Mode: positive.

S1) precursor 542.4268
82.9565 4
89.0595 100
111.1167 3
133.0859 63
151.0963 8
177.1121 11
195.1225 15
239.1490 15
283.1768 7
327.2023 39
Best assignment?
Likely formula C27H56O9 ([M+NH4]+, ion C27H60NO9+). Elutes at 564 s.
Ranked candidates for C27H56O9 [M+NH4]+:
  CCCCCCCCCCCOCCOCCOCCOCCOCCOCCOCCOCCO: 0.14
  something else: 0.86
Assigned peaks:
  89.0595 C4H9O2+
  133.0859 C6H13O3+
  151.0963 C6H15O4+
  177.1121 C8H17O4+
  195.1225 C8H19O5+
  239.1490 C10H23O6+
  327.2023 C14H31O8+

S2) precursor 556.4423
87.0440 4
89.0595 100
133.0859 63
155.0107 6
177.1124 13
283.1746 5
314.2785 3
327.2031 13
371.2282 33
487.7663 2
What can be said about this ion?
[M+NH4]+ of C28H58O9; probably Octaethylene glycol monododecyl ether, CCCCCCCCCCCCOCCOCCOCCOCCOCCOCCOCCOCCO or a near isomer. Likely class: Organooxygen compounds. Elutes at 572 s.
Ranked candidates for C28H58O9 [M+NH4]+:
  Octaethylene glycol monododecyl ether, CCCCCCCCCCCCOCCOCCOCCOCCOCCOCCOCCOCCO: 0.70
  something else: 0.30
Assigned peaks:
  87.0440 C4H7O2+
  89.0595 C4H9O2+
  133.0859 C6H13O3+
  177.1124 C8H17O4+
  283.1746 C12H27O7+
  371.2282 C16H35O9+

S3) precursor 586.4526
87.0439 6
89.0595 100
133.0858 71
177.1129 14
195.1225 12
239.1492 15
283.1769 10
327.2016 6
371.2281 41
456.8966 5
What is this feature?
Likely formula C29H60O10 ([M+NH4]+, ion C29H64NO10+). Elutes at 557 s.
Assigned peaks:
  87.0439 C4H7O2+
  89.0595 C4H9O2+
  133.0858 C6H13O3+
  177.1129 C8H17O4+
  195.1225 C8H19O5+
  239.1492 C10H23O6+
  327.2016 C14H31O8+
  371.2281 C16H35O9+

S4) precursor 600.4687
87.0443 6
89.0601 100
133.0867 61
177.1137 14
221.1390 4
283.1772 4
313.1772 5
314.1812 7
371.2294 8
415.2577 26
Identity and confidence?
[M+NH4]+ of C30H62O10; probably Polidocanol, CCCCCCCCCCCCOCCOCCOCCOCCOCCOCCOCCOCCOCCO or a near isomer. Likely class: Organooxygen compounds. This scan alone may not settle the call. Elutes at 572 s.
Ranked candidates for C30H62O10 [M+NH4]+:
  Polidocanol, CCCCCCCCCCCCOCCOCCOCCOCCOCCOCCOCCOCCOCCO: 0.77
  something else: 0.23
Assigned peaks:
  87.0443 C4H7O2+
  89.0601 C4H9O2+
  133.0867 C6H13O3+
  177.1137 C11H15NO+•
  221.1390 C10H21O5+
  314.1812 C12H28NO8+

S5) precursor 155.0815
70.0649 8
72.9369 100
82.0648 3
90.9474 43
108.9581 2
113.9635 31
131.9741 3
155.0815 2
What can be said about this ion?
Tentative composition C7H11N2O2+. Some main peaks are unassigned, so the spectrum may be mixed. Elutes at 541 s.

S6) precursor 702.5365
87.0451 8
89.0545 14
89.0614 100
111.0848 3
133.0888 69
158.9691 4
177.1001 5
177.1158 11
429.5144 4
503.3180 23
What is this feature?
Tentative composition C35H76NO12+. Some main peaks are unassigned, so the spectrum may be mixed. Elutes at 564 s.

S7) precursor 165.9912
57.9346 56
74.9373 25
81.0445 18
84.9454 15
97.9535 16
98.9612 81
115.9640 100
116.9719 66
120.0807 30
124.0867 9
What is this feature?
Likely inorganic or metal-containing ion. Elutes at 576 s.

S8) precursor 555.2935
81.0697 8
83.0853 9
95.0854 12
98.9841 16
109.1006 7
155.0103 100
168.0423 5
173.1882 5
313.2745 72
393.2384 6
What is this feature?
Probably LPI 16:0, C25H49O12P, as [M+H-H2O]+. Elutes at 542 s.
Assigned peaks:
  81.0697 C6H9+
  83.0853 C6H11+
  95.0854 C7H11+
  98.9841 H4O4P+
  109.1006 C8H13+
  155.0103 C3H8O5P+
  313.2745 C19H37O3+
  393.2384 C19H38O6P+

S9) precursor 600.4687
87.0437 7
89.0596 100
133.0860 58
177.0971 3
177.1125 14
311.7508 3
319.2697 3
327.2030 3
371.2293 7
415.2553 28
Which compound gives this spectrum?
[M+NH4]+ of C30H62O10; probably Polidocanol, CCCCCCCCCCCCOCCOCCOCCOCCOCCOCCOCCOCCOCCO or a near isomer. Likely class: Organooxygen compounds. Elutes at 566 s.
Ranked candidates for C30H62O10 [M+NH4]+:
  Polidocanol, CCCCCCCCCCCCOCCOCCOCCOCCOCCOCCOCCOCCOCCO: 0.86
  something else: 0.14
Assigned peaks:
  87.0437 C4H7O2+
  89.0596 C4H9O2+
  133.0860 C6H13O3+
  177.1125 C8H17O4+

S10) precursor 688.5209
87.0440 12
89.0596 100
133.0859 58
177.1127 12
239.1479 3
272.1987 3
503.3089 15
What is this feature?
Likely formula C34H70O12 ([M+NH4]+, ion C34H74NO12+). Likely class: Organooxygen compounds. Elutes at 574 s.
Ranked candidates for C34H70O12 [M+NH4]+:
  CCCCCCCCCCCCOCCOCCOCCOCCOCCOCCOCCOCCOCCOCCOCCO: 0.36
  CCCCCCCCCCC(C)OCCOCCOCCOCCOCCOCCOCCOCCOCCOCCOCCO (in silico): 0.04
  something else: 0.60
Assigned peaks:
  87.0440 C4H7O2+
  89.0596 C4H9O2+
  133.0859 C6H13O3+
  177.1127 C8H17O4+

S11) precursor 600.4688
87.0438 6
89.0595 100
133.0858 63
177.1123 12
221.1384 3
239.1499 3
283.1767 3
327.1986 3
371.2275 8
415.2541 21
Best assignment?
[M+NH4]+ of C30H62O10; probably Polidocanol, CCCCCCCCCCCCOCCOCCOCCOCCOCCOCCOCCOCCOCCO or a near isomer. Likely class: Organooxygen compounds. Elutes at 580 s.
Ranked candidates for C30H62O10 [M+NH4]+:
  Polidocanol, CCCCCCCCCCCCOCCOCCOCCOCCOCCOCCOCCOCCOCCO: 0.86
  something else: 0.14
Assigned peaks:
  87.0438 C4H7O2+
  89.0595 C4H9O2+
  133.0858 C6H13O3+
  177.1123 C8H17O4+
  371.2275 C16H35O9+
  415.2541 C18H39O10+

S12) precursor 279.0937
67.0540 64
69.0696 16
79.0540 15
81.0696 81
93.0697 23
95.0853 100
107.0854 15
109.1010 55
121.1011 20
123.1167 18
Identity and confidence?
Ion formula C18H16OP+; adduct and structure open. Elutes at 538 s.

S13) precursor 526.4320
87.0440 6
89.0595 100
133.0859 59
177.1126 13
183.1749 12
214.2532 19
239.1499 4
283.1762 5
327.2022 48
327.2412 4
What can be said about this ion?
Likely formula C27H56O8 ([M+NH4]+, ion C27H60NO8+). Likely class: Organooxygen compounds. Elutes at 550 s.
Ranked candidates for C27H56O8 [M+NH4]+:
  CCCCCCCCCCCCCOCCOCCOCCOCCOCCOCCOCCO: 0.18
  CCCCCCCCCCCC(C)OCCOCCOCCOCCOCCOCCOCCO (in silico): 0.06
  something else: 0.76
Assigned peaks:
  87.0440 C4H7O2+
  183.1749 C12H23O+
  214.2532 C14H32N+
  327.2022 C14H31O8+

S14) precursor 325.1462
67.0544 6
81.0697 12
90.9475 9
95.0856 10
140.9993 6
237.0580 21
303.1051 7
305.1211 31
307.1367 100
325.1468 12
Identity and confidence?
Tentative formulas, best first: C17H25O4S+, score 0.80. Top candidate: [M+H]+ of C17H24O4S. Assuming C17H25O4S+: main product ions: 307.1367 C17H23O3S+, 237.0580 C12H13O3S+, 95.0856 C7H11+, 81.0697 C6H9+, 67.0544 C5H7+. Elutes at 563 s.

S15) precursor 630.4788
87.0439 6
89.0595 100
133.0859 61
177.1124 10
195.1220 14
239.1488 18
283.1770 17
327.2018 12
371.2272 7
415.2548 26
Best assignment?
Likely formula C31H64O11 ([M+NH4]+, ion C31H68NO11+). Elutes at 564 s.
Ranked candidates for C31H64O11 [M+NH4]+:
  CCCCCCCCCCCOCCOCCOCCOCCOCCOCCOCCOCCOCCOCCO: 0.35
  CCCCCC(CCCCC)OCCOCCOCCOCCOCCOCCOCCOCCOCCOCCO: 0.07
  something else: 0.58
Assigned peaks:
  87.0439 C4H7O2+
  89.0595 C4H9O2+
  133.0859 C6H13O3+
  177.1124 C8H17O4+
  195.1220 C8H19O5+
  239.1488 C10H23O6+
  283.1770 C15H25NO4+•
  327.2018 C14H31O8+
  371.2272 C16H35O9+
  415.2548 C18H39O10+

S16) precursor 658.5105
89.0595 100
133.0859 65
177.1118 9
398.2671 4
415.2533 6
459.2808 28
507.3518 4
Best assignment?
Likely formula C33H68O11 ([M+NH4]+, ion C33H72NO11+). Likely class: Organooxygen compounds. Elutes at 543 s.
Ranked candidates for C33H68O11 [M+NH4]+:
  C13-Alcohol-10-ethoxylate, CCCCCCCCCCCCCOCCOCCOCCOCCOCCOCCOCCOCCOCCOCCO: 0.23
  CCCCCCCCCCCC(C)OCCOCCOCCOCCOCCOCCOCCOCCOCCOCCO: 0.20
  CC(C)CCCCCCCCCCOCCOCCOCCOCCOCCOCCOCCOCCOCCOCCO: 0.05
  something else: 0.52
Assigned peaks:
  89.0595 C4H9O2+
  133.0859 C6H13O3+
  177.1118 C8H17O4+
  415.2533 C18H39O10+
  459.2808 C20H43O11+

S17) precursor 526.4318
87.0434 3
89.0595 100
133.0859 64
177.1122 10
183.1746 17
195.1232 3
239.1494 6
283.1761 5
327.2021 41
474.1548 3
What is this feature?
Likely formula C27H56O8 ([M+NH4]+, ion C27H60NO8+). Likely class: Organooxygen compounds. Elutes at 555 s.
Ranked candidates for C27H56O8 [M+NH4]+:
  CCCCCCCCCCCCCOCCOCCOCCOCCOCCOCCOCCO: 0.18
  CCCCCCCCCCCC(C)OCCOCCOCCOCCOCCOCCOCCO (in silico): 0.06
  something else: 0.76
Assigned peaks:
  183.1746 C12H23O+
  239.1494 C10H23O6+
  327.2021 C14H31O8+

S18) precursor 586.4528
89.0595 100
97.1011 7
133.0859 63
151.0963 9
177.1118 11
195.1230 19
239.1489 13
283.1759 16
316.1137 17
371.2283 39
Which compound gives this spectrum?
Likely formula C29H60O10 ([M+NH4]+, ion C29H64NO10+). Elutes at 572 s.
Assigned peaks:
  89.0595 C4H9O2+
  97.1011 C7H13+
  133.0859 C6H13O3+
  151.0963 C6H15O4+
  177.1118 C8H17O4+
  195.1230 C8H19O5+
  239.1489 C10H23O6+
  283.1759 C12H27O7+
  371.2283 C16H35O9+

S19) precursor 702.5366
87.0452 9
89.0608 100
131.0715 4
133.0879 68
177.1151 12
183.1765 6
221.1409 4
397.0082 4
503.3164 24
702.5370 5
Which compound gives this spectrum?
Tentative composition C35H76NO12+. Elutes at 574 s.

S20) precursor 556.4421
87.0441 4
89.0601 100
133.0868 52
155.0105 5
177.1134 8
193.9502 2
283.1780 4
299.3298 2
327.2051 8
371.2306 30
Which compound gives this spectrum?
[M+NH4]+ of C28H58O9; probably Octaethylene glycol monododecyl ether, CCCCCCCCCCCCOCCOCCOCCOCCOCCOCCOCCOCCO or a near isomer. Likely class: Organooxygen compounds. Elutes at 567 s.
Ranked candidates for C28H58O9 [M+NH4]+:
  Octaethylene glycol monododecyl ether, CCCCCCCCCCCCOCCOCCOCCOCCOCCOCCOCCOCCO: 0.71
  something else: 0.29
Assigned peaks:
  87.0441 C4H7O2+
  89.0601 C4H9O2+
  133.0868 C6H13O3+

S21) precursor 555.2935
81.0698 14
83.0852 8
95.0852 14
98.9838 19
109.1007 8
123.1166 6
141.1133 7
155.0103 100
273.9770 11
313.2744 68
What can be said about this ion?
Probably LPI 16:0, C25H49O12P, as [M+H-H2O]+. Elutes at 550 s.
Assigned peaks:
  81.0698 C6H9+
  83.0852 C6H11+
  95.0852 C7H11+
  98.9838 H4O4P+
  109.1007 C8H13+
  123.1166 C9H15+
  155.0103 C3H8O5P+
  313.2744 C19H37O3+

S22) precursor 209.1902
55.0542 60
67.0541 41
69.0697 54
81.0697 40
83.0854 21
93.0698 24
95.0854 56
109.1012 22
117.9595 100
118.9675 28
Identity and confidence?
By mass alone: 109.1012 C8H13+, 95.0854 C7H11+, 93.0698 C7H9+, 83.0854 C6H11+, 81.0697 C6H9+, 69.0697 C5H9+, 67.0541 C5H7+, 55.0542 C4H7+. Elutes at 540 s.

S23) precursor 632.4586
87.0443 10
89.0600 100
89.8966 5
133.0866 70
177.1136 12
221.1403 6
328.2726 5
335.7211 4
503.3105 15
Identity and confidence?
[M+NH4]+ of C30H62O12; best candidate, uncertain: CCCCCCCCOCCOCCOCCOCCOCCOCCOCCOCCOCCOCCOCCO. Likely class: Organooxygen compounds. Elutes at 554 s.
Ranked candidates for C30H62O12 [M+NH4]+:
  CCCCCCCCOCCOCCOCCOCCOCCOCCOCCOCCOCCOCCOCCO: 0.60
  something else: 0.40
Assigned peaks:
  87.0443 C4H7O2+
  89.0600 C4H9O2+
  133.0866 C6H13O3+

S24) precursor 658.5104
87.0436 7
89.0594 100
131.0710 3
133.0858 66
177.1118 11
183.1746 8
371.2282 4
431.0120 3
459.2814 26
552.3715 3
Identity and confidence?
Likely formula C33H68O11 ([M+NH4]+, ion C33H72NO11+). Likely class: Organooxygen compounds. Elutes at 556 s.
Ranked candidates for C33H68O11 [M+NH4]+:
  C13-Alcohol-10-ethoxylate, CCCCCCCCCCCCCOCCOCCOCCOCCOCCOCCOCCOCCOCCOCCO: 0.23
  CCCCCCCCCCCC(C)OCCOCCOCCOCCOCCOCCOCCOCCOCCOCCO: 0.20
  CC(C)CCCCCCCCCCOCCOCCOCCOCCOCCOCCOCCOCCOCCOCCO: 0.05
  something else: 0.52
Assigned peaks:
  87.0436 C4H7O2+
  89.0594 C4H9O2+
  133.0858 C6H13O3+
  177.1118 C8H17O4+
  183.1746 C12H23O+
  371.2282 C16H35O9+

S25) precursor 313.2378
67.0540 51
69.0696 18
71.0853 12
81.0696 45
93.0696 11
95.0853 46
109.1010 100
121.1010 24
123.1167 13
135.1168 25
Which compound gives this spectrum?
Likely formula C18H32O4 ([M+H]+, ion C18H33O4+). Elutes at 546 s.
Assigned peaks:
  67.0540 C5H7+
  69.0696 C5H9+
  71.0853 C5H11+
  81.0696 C6H9+
  93.0696 C7H9+
  95.0853 C7H11+
  109.1010 C8H13+
  121.1010 C9H13+
  123.1167 C9H15+
  135.1168 C10H15+

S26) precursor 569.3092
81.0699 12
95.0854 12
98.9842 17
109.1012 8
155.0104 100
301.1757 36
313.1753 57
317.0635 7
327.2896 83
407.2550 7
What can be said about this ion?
A weak lead: LPI 17:0, C26H51O12P, [M+H-H2O]+. Elutes at 580 s.
Assigned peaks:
  81.0699 C6H9+
  95.0854 C7H11+
  98.9842 H4O4P+
  109.1012 C8H13+
  155.0104 C3H8O5P+
  317.0635 C9H18O10P+
  327.2896 C20H39O3+
  407.2550 C20H40O6P+

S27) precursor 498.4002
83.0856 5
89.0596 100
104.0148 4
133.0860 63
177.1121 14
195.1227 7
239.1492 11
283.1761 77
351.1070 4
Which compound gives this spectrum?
Tentative composition C25H56NO8+. Elutes at 556 s.
Ranked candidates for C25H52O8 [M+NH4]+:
  OCCCCCCCCCCCCCOCCOCCOCCOCCOCCOCCO (in silico): 0.09
  CCCCCCCCCCCC(O)COCCOCCOCCOCCOCCOCCO (in silico): 0.03
  something else: 0.88
Assigned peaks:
  83.0856 C6H11+
  89.0596 C4H9O2+
  133.0860 C6H13O3+
  177.1121 C8H17O4+
  195.1227 C8H19O5+
  239.1492 C10H23O6+

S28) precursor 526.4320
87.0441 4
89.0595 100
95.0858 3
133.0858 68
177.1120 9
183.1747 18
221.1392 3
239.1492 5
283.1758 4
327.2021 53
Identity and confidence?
Likely formula C27H56O8 ([M+NH4]+, ion C27H60NO8+). Likely class: Organooxygen compounds. Elutes at 559 s.
Ranked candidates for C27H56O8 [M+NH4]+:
  CCCCCCCCCCCCCOCCOCCOCCOCCOCCOCCOCCO: 0.18
  CCCCCCCCCCCC(C)OCCOCCOCCOCCOCCOCCOCCO (in silico): 0.06
  something else: 0.76
Assigned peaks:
  87.0441 C4H7O2+
  183.1747 C12H23O+
  239.1492 C10H23O6+
  283.1758 C12H27O7+
  327.2021 C14H31O8+

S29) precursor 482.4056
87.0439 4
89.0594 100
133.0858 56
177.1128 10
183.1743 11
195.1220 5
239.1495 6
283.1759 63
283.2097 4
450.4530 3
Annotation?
Likely formula C25H52O7 ([M+NH4]+, ion C25H56NO7+). Likely class: Organooxygen compounds. Elutes at 574 s.
Ranked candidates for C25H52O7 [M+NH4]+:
  CCCCCCCCCCCCCOCCOCCOCCOCCOCCOCCO: 0.27
  CCCCCCCCCCCC(C)OCCOCCOCCOCCOCCOCCO (in silico): 0.08
  something else: 0.65
Assigned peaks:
  87.0439 C4H7O2+
  183.1743 C12H23O+
  195.1220 C8H19O5+
  239.1495 C10H23O6+
  283.1759 C12H27O7+

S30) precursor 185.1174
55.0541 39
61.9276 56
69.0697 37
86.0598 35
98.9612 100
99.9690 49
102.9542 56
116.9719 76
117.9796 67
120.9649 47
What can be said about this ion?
By mass alone: 69.0697 C5H9+, 55.0541 C4H7+. Elutes at 546 s.

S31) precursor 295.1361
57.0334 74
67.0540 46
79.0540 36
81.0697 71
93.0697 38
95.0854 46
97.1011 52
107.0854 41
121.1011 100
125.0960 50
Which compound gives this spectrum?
Tentative formulas, best first: C16H23O3S+, score 0.83. Assuming C16H23O3S+: main product ions: 125.0960 C8H13O+, 121.1011 C9H13+, 107.0854 C8H11+, 97.1011 C7H13+, 95.0854 C7H11+, 93.0697 C7H9+, 81.0697 C6H9+, 79.0540 C6H7+, 67.0540 C5H7+, 57.0334 C3H5O+. Elutes at 569 s.

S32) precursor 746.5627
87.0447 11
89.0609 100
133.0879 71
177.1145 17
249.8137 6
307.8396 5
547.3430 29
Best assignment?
Tentative composition C37H80NO13+. This spectrum alone may not be enough to confirm it. Elutes at 557 s.

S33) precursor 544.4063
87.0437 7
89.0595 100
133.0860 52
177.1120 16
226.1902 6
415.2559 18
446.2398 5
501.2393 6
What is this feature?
[M+NH4]+ of C26H54O10; best candidate, uncertain: CCCCCCCCOCCOCCOCCOCCOCCOCCOCCOCCOCCO. Likely class: Organooxygen compounds. Elutes at 554 s.
Ranked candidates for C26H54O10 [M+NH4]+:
  CCCCCCCCOCCOCCOCCOCCOCCOCCOCCOCCOCCO: 0.64
  CCCCC(CC)COCCOCCOCCOCCOCCOCCOCCOCCOCCO: 0.04
  something else: 0.32
Assigned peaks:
  87.0437 C4H7O2+
  89.0595 C4H9O2+
  133.0860 C6H13O3+
  177.1120 C8H17O4+

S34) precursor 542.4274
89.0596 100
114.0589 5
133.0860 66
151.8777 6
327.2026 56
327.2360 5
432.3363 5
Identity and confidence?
Likely formula C27H56O9 ([M+NH4]+, ion C27H60NO9+). Elutes at 549 s.
Ranked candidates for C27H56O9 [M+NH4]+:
  CCCCCCCCCCCOCCOCCOCCOCCOCCOCCOCCOCCO: 0.13
  something else: 0.87
Assigned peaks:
  89.0596 C4H9O2+
  133.0860 C6H13O3+

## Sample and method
Organism or sample type: Amycolatopsis japonicum
Mass spectrometer: Orbitrap ID-X
Preparation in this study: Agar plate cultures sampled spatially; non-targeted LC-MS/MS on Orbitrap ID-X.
Genotype: EDDS gene deletion mutant
Setting: agar plate
Study: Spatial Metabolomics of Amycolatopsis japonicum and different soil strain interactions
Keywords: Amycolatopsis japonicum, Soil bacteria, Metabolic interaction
